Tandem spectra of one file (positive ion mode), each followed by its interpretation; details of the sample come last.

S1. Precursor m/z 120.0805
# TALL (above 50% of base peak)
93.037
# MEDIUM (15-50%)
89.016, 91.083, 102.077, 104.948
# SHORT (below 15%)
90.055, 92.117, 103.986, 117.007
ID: Tentative composition C8H10N+. This scan alone may not settle the call. Much of the strong signal is not assigned to this ion. Observed at 8.3 min.

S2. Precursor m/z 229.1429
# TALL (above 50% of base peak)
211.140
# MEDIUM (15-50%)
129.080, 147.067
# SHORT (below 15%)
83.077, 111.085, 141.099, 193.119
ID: Composition C12H21O4+; not identified further. This scan alone may not settle the call. Much of the strong signal is not assigned to this ion. Observed at 9.1 min.

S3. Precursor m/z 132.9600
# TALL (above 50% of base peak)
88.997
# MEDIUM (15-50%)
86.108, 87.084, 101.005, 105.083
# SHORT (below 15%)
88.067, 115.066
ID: Reads as inorganic or metal-containing ion. This scan alone may not settle the call. Estimated probability 0.78. Observed at 9.0 min.

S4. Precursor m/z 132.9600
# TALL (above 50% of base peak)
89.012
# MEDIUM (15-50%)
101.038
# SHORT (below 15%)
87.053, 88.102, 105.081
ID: Reads as inorganic or metal-containing ion. This scan alone may not settle the call. Estimated probability 0.78. Observed at 9.5 min.

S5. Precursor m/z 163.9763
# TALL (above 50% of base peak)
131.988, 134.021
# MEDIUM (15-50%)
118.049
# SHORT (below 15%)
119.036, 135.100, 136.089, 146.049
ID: Reads as inorganic or metal-containing ion. This scan alone may not settle the call. Estimated probability 0.77. Observed at 7.8 min.

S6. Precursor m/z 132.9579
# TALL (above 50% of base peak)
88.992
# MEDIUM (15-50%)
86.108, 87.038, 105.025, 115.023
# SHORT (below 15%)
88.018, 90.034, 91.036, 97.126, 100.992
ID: Reads as inorganic or metal-containing ion. This scan alone may not settle the call. Estimated probability 0.74. Observed at 7.1 min.

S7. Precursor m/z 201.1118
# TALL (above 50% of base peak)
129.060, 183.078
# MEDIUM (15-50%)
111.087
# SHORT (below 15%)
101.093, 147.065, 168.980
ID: Tentative composition C10H17O4+. This scan alone may not settle the call. Much of the strong signal is not assigned to this ion. Observed at 7.4 min.

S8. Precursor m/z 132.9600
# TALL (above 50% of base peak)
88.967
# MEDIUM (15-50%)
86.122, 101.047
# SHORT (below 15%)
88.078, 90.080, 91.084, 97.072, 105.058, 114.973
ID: Reads as inorganic or metal-containing ion. This scan alone may not settle the call. Estimated probability 0.78. Observed at 7.6 min.

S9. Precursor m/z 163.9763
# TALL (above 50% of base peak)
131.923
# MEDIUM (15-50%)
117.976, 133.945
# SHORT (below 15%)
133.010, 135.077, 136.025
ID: Reads as inorganic or metal-containing ion. This scan alone may not settle the call. Estimated probability 0.76. Observed at 8.7 min.

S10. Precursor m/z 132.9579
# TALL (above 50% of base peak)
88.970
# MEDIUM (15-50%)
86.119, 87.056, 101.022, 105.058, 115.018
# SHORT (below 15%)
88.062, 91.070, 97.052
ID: Reads as inorganic or metal-containing ion. This scan alone may not settle the call. Estimated probability 0.74. Observed at 7.5 min.

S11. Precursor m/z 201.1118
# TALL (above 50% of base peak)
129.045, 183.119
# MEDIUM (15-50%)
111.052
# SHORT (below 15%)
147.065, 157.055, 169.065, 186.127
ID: Tentative composition C10H17O4+. The call may need more than this one scan. Much of the strong signal is not assigned to this ion. Observed at 9.2 min.

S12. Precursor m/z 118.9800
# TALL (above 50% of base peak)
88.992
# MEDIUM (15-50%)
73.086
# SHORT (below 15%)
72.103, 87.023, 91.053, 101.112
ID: Reads as inorganic or metal-containing ion. This scan alone may not settle the call. Estimated probability 0.78. Observed at 8.3 min.

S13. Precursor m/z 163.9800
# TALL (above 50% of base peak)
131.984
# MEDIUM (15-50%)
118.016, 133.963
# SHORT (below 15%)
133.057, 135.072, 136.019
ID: Reads as inorganic or metal-containing ion. This scan alone may not settle the call. Estimated probability 0.78. Observed at 9.3 min.

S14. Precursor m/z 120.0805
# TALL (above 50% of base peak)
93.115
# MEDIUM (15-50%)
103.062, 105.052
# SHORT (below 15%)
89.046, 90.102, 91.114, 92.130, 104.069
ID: Tentative composition C8H10N+. This scan alone may not settle the call. Much of the strong signal is not assigned to this ion. Observed at 7.8 min.

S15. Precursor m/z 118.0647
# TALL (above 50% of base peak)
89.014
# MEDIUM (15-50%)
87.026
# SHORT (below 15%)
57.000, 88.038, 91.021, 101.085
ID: Tentative composition C8H8N+. This scan alone may not settle the call. Much of the strong signal is not assigned to this ion. Observed at 8.8 min.

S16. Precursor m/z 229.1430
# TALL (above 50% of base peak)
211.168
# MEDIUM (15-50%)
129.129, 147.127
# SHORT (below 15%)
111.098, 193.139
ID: Tentative composition C12H21O4+. This scan alone may not settle the call. Much of the strong signal is not assigned to this ion. Observed at 7.8 min.

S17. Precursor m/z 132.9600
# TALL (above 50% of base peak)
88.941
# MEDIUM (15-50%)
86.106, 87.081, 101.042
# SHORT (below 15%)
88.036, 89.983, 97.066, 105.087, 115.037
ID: Reads as inorganic or metal-containing ion. This scan alone may not settle the call. Estimated probability 0.78. Observed at 8.5 min.

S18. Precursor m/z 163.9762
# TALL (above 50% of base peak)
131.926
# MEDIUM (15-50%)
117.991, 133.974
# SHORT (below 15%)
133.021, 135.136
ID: Reads as inorganic or metal-containing ion. This scan alone may not settle the call. Estimated probability 0.76. Observed at 9.2 min.

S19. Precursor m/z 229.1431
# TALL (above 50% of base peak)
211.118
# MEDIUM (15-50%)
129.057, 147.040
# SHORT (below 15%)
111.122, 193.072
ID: Tentative composition C12H21O4+. This scan alone may not settle the call. Much of the strong signal is not assigned to this ion. Observed at 8.4 min.

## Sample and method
Sample origin: Homo sapiens
Acquired on: LTQ Orbitrap Velos (Thermo Scientific)
Study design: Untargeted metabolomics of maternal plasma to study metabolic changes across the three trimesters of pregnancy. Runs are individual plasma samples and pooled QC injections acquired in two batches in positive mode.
This injection: material: maternal plasma
Project: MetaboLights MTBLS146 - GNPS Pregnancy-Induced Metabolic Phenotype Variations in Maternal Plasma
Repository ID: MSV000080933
